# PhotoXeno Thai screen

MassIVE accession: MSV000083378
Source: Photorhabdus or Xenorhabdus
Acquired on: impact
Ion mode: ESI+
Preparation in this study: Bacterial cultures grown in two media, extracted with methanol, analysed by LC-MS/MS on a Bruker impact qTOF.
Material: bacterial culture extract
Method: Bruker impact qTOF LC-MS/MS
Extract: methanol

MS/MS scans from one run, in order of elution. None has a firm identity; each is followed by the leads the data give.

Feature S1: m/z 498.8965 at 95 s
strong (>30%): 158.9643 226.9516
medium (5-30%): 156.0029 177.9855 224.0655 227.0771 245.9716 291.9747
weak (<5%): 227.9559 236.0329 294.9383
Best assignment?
Reads as inorganic or metal-containing ion.

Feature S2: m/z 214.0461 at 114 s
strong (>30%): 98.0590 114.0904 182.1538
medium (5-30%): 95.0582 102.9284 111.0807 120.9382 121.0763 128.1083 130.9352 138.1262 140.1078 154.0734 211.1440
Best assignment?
Ion formula probably C10H9NNaO3+. Another ion of the same compound would help confirm this. Some main peaks are unassigned, so the spectrum may be mixed.

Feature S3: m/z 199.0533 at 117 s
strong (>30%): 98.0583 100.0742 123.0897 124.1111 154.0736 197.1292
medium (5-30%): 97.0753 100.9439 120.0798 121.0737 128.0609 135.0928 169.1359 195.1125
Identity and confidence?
Tentative formulas, best first: C8H11N2O2S+ 0.16. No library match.

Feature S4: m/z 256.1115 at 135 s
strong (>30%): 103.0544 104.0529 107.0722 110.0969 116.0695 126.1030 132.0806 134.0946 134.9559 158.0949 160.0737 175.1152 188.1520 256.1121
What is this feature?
Ion formula probably C10H19NNaO5+. Another ion of the same compound would help confirm this.
Assigned peaks: 103.0544 C8H7+ | 110.0969 C7H12N+ | 116.0695 C5H10NO2+ | 132.0806 C9H10N+ | 256.1121 C10H19NNaO5+ precursor

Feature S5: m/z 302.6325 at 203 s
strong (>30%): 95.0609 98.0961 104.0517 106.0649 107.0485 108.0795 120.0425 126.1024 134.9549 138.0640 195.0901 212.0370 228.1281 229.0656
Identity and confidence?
Small ions: 98.0961 C6H12N+, 95.0609 C5H7N2+. No confident formula. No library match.

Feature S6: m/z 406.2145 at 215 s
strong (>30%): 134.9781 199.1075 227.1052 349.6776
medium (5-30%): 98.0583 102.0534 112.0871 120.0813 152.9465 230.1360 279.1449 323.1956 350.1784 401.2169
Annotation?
Small ions: 102.0534 C4H8NO2+. No confident formula. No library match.

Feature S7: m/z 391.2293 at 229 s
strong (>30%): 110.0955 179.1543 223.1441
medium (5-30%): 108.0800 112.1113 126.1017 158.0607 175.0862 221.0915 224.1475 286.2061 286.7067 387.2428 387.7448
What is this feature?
Small ions: 112.1113 C7H14N+. No confident formula. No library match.

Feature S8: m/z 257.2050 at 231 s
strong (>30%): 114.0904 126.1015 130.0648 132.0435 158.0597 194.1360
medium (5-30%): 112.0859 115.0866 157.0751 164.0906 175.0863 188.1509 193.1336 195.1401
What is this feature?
No confident formula. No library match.

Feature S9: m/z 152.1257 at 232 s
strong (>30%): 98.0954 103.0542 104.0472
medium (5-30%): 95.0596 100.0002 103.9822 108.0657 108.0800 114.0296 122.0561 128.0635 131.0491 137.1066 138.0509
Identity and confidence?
Neutral losses: 3 H2O to 98.0954. No confident formula. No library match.

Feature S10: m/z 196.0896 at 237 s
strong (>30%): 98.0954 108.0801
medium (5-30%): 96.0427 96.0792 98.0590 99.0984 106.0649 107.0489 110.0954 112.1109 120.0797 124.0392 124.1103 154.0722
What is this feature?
Tentative formulas, best first: C9H14N3S+ 0.25. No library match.

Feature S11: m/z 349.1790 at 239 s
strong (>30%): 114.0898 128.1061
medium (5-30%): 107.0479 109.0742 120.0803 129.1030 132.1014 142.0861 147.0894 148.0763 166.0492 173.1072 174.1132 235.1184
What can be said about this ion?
No confident formula. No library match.

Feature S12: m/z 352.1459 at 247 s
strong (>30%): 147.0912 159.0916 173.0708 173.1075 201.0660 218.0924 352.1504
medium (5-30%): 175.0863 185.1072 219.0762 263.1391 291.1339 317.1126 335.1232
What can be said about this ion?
[M+H]+ of C16H21N3O6; best candidate, uncertain: Cc1cc2nc(C(N)=O)c(=O)n(CC(O)C(O)C(O)CO)c2cc1C.
Assigned peaks: 147.0912 C9H11N2+ | 159.0916 C10H11N2+ | 173.0708 C10H9N2O+ | 173.1075 C11H13N2+ | 175.0863 C10H11N2O+ | 185.1072 C12H13N2+ | 201.0660 C11H9N2O2+ | 218.0924 C11H12N3O2+ | 219.0762 C11H11N2O3+ | 263.1391 C14H19N2O3+ | 291.1339 C15H19N2O4+ | 317.1126 C16H17N2O5+ | 335.1232 C16H19N2O6+ | 352.1504 C16H22N3O6+ precursor
Candidates for C16H21N3O6 [M+H]+, with the chance of each: Cc1cc2nc(C(N)=O)c(=O)n(CC(O)C(O)C(O)CO)c2cc1C 0.60 | Cc1ccc2nc(C(N)=O)c(=O)n(CC(O)C(O)C(O)CO)c2c1C 0.08 | something else 0.32

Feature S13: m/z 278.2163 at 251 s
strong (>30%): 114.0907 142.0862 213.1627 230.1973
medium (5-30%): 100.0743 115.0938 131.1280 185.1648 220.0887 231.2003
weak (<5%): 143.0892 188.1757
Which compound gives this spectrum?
Small ions: 131.1280 C5H15N4+. Tentative formulas, best first: C11H28N5O3+ 0.12. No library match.

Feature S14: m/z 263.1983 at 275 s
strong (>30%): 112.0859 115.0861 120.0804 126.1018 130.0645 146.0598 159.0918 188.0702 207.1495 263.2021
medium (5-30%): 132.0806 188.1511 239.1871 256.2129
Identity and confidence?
Small ions: 115.0861 C5H11N2O+. No confident formula. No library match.

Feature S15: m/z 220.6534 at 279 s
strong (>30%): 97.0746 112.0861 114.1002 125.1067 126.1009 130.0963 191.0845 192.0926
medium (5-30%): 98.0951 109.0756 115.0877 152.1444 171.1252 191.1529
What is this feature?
No confident formula. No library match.
